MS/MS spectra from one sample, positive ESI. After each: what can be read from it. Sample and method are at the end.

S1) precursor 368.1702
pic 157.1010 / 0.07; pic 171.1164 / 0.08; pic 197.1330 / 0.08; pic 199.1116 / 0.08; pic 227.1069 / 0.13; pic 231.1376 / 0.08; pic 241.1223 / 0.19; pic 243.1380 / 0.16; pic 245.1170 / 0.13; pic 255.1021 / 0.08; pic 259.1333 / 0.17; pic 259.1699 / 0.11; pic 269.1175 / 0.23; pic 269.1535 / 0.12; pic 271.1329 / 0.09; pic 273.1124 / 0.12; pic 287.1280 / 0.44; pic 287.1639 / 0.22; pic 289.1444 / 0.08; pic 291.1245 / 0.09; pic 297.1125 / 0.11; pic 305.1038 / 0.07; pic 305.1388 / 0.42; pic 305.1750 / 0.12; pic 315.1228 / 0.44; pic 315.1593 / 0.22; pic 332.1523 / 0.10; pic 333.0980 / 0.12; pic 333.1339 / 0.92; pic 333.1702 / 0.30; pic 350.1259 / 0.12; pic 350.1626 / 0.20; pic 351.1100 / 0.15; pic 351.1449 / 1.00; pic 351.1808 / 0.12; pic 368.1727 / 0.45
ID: Ion C18H26NO7+, likely [M+NH4]+ of C18H22O7; structure open. (p = 0.97). It comes off at 0.8 min.
Assigned peaks: 368.1727 = C18H26NO7+ (precursor); 333.1339 = C18H21O6+ loss of H2O + NH3; 315.1228 = C18H19O5+ loss of 2 H2O + NH3; 305.1388 = C17H21O5+ loss of CH5NO2; 297.1125 = C18H17O4+ loss of H9NO3; 287.1280 = C17H19O4+ loss of CH7NO3; 273.1124 = C16H17O4+ loss of C2H9NO3; 271.1329 = C17H19O3+ loss of CH7NO4; 269.1175 = C17H17O3+ loss of CH9NO4; 259.1699 = C17H23O2+; 259.1333 = C16H19O3+; 255.1021 = C16H15O3+; 245.1170 = C15H17O3+; 243.1380 = C16H19O2+; 241.1223 = C16H17O2+; 231.1376 = C15H19O2+; 227.1069 = C15H15O2+; 199.1116 = C14H15O+; 197.1330 = C15H17+; 171.1164 = C13H15+; 157.1010 = C12H13+

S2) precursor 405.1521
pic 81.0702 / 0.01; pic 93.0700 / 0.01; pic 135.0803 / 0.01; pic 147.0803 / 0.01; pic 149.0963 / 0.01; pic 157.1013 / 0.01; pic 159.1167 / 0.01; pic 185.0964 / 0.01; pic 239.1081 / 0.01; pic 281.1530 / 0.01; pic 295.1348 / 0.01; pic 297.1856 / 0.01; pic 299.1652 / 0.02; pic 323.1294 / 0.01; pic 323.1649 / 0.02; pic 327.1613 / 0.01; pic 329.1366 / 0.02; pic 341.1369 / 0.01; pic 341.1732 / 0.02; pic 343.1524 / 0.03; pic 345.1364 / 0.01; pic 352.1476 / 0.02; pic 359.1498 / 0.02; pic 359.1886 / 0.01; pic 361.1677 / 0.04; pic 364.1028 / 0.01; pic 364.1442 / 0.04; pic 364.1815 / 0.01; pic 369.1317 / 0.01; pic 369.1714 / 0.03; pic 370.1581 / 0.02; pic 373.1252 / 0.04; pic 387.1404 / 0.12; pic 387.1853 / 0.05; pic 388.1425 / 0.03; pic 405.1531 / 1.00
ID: Ion C19H26NaO8+, likely [M+Na]+ of C19H26O8; structure open. It comes off at 0.9 min.

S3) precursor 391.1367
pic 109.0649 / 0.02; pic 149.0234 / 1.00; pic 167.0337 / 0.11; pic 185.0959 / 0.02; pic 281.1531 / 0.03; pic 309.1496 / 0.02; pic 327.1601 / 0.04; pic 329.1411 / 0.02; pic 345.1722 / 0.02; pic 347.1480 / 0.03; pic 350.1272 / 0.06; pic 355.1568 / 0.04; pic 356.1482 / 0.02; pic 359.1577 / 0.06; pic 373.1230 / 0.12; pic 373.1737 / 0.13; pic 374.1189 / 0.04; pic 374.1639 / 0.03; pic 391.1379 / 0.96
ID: Ion C18H24NaO8+, likely [M+Na]+ of C18H24O8; structure open. This scan alone may not settle the call. (p = 0.87). It comes off at 0.9 min.
Assigned peaks: 391.1379 = C18H24NaO8+ (precursor); 167.0337 = C8H7O4+; 149.0234 = C8H5O3+

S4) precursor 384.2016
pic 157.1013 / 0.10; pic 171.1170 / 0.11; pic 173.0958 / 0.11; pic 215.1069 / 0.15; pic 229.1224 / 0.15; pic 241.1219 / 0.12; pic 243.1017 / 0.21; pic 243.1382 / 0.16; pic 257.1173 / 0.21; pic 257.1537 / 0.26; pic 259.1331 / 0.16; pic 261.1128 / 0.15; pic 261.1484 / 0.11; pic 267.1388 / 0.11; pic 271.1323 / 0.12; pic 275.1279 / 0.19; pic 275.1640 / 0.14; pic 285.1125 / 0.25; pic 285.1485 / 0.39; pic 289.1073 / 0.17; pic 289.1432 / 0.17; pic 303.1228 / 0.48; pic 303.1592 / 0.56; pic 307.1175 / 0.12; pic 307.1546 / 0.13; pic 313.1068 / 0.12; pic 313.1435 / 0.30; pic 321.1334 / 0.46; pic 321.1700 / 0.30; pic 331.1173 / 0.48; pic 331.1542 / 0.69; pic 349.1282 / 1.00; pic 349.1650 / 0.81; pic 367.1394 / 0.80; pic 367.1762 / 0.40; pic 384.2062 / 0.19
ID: Ion C19H30NO7+, likely [M+NH4]+ of C19H26O7; structure open. (p = 0.99). It comes off at 0.8 min.
Assigned peaks: 384.2062 = C19H30NO7+ (precursor); 349.1650 = C19H25O6+ loss of H2O + NH3; 331.1542 = C19H23O5+ loss of 2 H2O + NH3; 321.1700 = C18H25O5+ loss of CH5NO2; 321.1334 = C17H21O6+ loss of C2H9NO; 313.1435 = C19H21O4+ loss of H9NO3; 307.1546 = C17H23O5+ loss of C2H7NO2; 307.1175 = C16H19O6+ loss of C3H11NO; 303.1592 = C18H23O4+ loss of CH7NO3; 303.1228 = C17H19O5+ loss of C2H11NO2; 289.1432 = C17H21O4+ loss of C2H9NO3; 289.1073 = C16H17O5+ loss of C3H13NO2; 285.1485 = C18H21O3+ loss of CH9NO4; 285.1125 = C17H17O4+ loss of C2H13NO3; 275.1640 = C17H23O3+; 275.1279 = C16H19O4+; 271.1323 = C17H19O3+; 267.1388 = C18H19O2+; 261.1484 = C16H21O3+; 259.1331 = C16H19O3+; 257.1537 = C17H21O2+; 257.1173 = C16H17O3+; 243.1382 = C16H19O2+; 241.1219 = C16H17O2+; 173.0958 = C12H13O+; 171.1170 = C13H15+; 157.1013 = C12H13+

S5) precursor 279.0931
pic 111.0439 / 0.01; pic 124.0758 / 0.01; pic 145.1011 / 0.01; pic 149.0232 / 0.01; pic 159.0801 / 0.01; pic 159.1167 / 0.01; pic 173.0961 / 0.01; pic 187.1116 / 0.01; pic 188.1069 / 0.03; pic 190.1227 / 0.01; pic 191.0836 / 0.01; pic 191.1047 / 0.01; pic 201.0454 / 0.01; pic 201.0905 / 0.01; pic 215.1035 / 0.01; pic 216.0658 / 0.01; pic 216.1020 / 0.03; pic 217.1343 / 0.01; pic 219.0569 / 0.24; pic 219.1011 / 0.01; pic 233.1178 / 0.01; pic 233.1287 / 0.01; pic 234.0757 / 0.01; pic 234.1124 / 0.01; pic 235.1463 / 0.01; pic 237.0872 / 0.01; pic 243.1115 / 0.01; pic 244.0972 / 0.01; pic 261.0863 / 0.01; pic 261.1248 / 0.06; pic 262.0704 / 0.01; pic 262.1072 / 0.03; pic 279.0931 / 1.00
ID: Best ion formula, uncertain: C18H16OP+. It comes off at 0.8 min.

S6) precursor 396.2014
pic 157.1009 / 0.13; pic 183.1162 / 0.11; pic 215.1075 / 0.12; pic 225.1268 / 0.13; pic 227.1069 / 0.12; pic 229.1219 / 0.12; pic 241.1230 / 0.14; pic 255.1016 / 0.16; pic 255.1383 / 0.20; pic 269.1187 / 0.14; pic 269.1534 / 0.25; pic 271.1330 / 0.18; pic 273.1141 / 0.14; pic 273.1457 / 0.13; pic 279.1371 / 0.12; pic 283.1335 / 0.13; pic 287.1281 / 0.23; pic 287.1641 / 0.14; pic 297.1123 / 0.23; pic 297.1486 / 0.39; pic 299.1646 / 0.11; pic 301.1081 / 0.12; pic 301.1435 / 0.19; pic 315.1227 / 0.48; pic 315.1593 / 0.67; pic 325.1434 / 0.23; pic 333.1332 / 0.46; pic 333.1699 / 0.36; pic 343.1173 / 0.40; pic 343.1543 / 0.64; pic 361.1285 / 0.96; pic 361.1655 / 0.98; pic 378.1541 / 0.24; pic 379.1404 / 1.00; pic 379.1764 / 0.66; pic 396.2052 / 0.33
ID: Ion C20H30NO7+, likely [M+NH4]+ of C20H26O7; structure open. (p = 0.99). It comes off at 0.9 min.
Assigned peaks: 396.2052 = C20H30NO7+ (precursor); 361.1655 = C20H25O6+ loss of H2O + NH3; 343.1543 = C20H23O5+ loss of 2 H2O + NH3; 333.1699 = C19H25O5+ loss of CH5NO2; 333.1332 = C18H21O6+ loss of C2H9NO; 325.1434 = C20H21O4+ loss of H9NO3; 315.1593 = C19H23O4+ loss of CH7NO3; 315.1227 = C18H19O5+ loss of C2H11NO2; 301.1435 = C18H21O4+ loss of C2H9NO3; 299.1646 = C19H23O3+ loss of CH7NO4; 297.1486 = C19H21O3+ loss of CH9NO4; 297.1123 = C18H17O4+ loss of C2H13NO3; 287.1641 = C18H23O3+; 287.1281 = C17H19O4+; 283.1335 = C18H19O3+; 279.1371 = C19H19O2+; 271.1330 = C17H19O3+; 269.1534 = C18H21O2+; 255.1383 = C17H19O2+; 229.1219 = C15H17O2+; 215.1075 = C14H15O2+; 183.1162 = C14H15+; 157.1009 = C12H13+

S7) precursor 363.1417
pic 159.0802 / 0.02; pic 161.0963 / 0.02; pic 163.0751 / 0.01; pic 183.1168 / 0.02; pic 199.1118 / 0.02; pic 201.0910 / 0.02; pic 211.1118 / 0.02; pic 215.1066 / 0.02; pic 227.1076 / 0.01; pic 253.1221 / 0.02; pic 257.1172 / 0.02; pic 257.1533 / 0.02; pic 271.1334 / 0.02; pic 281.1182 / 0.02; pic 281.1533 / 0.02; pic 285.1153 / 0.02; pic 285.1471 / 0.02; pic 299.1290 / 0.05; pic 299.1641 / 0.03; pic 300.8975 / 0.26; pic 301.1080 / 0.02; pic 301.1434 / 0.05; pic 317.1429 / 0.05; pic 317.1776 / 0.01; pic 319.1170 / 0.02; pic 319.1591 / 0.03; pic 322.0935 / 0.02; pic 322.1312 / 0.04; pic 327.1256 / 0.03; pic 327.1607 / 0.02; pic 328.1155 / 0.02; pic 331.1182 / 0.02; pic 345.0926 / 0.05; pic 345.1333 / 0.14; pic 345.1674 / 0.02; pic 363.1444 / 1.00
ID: Small ions: 159.0802 C11H11O+. It comes off at 0.8 min.

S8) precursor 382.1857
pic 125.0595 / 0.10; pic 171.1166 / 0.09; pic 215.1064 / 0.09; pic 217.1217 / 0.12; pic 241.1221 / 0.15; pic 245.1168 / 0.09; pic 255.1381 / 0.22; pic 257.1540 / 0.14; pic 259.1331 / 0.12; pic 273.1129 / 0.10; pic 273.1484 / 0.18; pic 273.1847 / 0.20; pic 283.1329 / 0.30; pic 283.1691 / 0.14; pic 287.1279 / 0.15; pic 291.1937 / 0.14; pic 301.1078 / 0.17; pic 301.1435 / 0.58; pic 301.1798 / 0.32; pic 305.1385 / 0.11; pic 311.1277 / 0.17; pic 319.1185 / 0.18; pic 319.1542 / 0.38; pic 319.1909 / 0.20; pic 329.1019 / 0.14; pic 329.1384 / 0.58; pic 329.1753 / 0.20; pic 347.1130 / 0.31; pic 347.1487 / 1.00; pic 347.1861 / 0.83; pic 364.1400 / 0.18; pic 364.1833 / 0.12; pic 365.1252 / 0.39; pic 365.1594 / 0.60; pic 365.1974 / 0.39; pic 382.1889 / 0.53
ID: Neutral losses: NH3 to 365.1594, H2O + NH3 to 347.1487. Small ions: 171.1166 C13H15+, 125.0595 C7H9O2+. It comes off at 0.8 min.

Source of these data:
Source given for the study: environmental samples
Instrument: Q Exactive
Study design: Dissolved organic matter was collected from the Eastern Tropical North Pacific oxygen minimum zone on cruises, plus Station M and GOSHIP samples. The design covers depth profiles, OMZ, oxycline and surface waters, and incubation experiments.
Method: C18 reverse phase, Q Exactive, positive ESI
Extract: solid phase extraction (PPL), methanol
Material: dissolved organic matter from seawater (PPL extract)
Study: Lab ETNP 2017 and 2018
